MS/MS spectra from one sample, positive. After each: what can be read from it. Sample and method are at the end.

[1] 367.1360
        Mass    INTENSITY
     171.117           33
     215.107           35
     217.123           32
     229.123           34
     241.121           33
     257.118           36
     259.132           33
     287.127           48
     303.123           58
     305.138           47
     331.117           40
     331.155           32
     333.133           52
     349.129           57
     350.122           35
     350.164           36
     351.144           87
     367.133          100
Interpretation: Small ions: 171.117 C13H15+. Observed at 4.6 min.

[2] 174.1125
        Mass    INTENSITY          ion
      99.003            7
     114.091           90 C6H12NO+ (loss of C2H4O2)
     115.095           10
     122.019           18
     123.023           11
     125.002            4
     132.004            4
     133.007            4
     150.014           18
     151.018           27
     152.020            5
     156.102           23 C8H14NO2+ (loss of H2O)
     157.105            4
     174.113          100  precursor
Interpretation: Best ion formula, uncertain: C8H16NO3+. This scan alone may not settle the call. (p = 0.71). Observed at 4.6 min.

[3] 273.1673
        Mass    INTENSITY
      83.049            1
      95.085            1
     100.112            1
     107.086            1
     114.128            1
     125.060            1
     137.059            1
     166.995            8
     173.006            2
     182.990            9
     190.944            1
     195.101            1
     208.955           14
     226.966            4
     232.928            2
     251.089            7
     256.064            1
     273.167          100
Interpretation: The ion is C12H26NaO5+. This ion alone may not settle the call. Observed at 4.6 min.

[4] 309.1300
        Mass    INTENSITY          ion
     105.070           17      C8H9+
     107.086           15     C8H11+
     147.080           15   C10H11O+
     157.102           16    C12H13+
     189.091           17  C12H13O2+
     203.107           17  C13H15O2+
     217.123           20 C14H17O2+ (loss of H5NaO4)
     231.102           16 C14H15O3+ (loss of H7NaO3)
     245.116           24 C13H18NaO3+ (loss of CH2O2 + H2O)
     246.115           16
     264.121           16
     265.154           16
     268.921           23
     286.932          100
     291.124           21
     292.118           43
     292.156           26
     309.133           56  precursor
Interpretation: Best ion formula, uncertain: C14H22NaO6+. This ion alone may not settle the call. (p = 0.65). Observed at 4.6 min.

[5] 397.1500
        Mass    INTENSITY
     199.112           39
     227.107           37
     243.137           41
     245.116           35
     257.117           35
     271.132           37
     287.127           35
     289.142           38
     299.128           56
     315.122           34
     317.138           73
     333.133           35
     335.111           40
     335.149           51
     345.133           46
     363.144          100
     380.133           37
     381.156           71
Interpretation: Likely metal adduct ion. (p = 0.77). Observed at 4.6 min.

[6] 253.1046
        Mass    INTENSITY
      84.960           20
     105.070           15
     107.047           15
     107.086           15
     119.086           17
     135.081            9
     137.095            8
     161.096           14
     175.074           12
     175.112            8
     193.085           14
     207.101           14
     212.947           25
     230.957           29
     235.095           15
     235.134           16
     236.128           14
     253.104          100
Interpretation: Best ion formula, uncertain: C11H18NaO5+. This ion alone may not settle the call. Observed at 4.6 min.

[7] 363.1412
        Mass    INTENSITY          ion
     149.024           14    C8H5O3+
     157.102           17    C12H13+
     159.117           14    C12H15+
     169.101           13    C13H13+
     173.096           13   C12H13O+
     187.111           19   C13H15O+
     211.112           13   C15H15O+
     229.123           14  C15H17O2+
     271.133           14 C17H19O3+ (loss of H5NaO4)
     299.129           21
     317.141           16
     318.136           17
     328.154           13
     345.135           27
     345.173           17
     346.129           28
     346.169           23
     363.142          100  precursor
Interpretation: Best ion formula, uncertain: C17H24NaO7+. (p = 0.60). Observed at 4.7 min.

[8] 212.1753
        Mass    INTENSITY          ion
      88.076            6   C4H10NO+
     107.086            6     C8H11+
     129.048            6
     135.080            5
     145.043            9
     152.143           40 C10H18N+ (loss of CH4N2O)
     153.092            4
     153.147            6
     170.154          100 C10H20NO+ (loss of CH2N2)
     171.158           14
     188.974            4
     195.132            6
     212.176           84  precursor
Interpretation: Best ion formula, uncertain: C11H22N3O+. This scan alone may not settle the call. (p = 0.74). Observed at 4.7 min.

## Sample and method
Source given for the study: environmental samples
Acquired on: Q Exactive
Preparation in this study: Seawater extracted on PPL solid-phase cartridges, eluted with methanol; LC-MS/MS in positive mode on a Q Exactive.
Method: positive mode
Extract: PPL solid-phase extraction
Material: seawater dissolved organic matter
Title: Marine DOM Hawaii K-Bay Survey
Repository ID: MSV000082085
